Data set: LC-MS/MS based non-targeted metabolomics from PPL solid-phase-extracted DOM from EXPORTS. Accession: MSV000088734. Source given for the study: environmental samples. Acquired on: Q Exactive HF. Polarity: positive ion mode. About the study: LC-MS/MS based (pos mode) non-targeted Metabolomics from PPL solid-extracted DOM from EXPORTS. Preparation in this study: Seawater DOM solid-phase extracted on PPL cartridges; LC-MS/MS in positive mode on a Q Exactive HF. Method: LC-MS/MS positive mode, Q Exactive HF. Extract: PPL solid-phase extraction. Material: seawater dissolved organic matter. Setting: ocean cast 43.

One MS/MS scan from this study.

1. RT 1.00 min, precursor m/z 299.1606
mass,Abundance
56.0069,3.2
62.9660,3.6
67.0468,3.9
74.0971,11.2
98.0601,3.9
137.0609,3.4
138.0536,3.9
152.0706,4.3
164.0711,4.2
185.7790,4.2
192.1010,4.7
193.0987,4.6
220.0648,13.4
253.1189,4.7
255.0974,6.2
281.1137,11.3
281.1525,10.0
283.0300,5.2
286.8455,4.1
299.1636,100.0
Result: Losses from the precursor: C2H6O to 253.1189. Fragments with one fitting formula: 98.0601 C5H8NO+, 74.0971 C4H12N+.
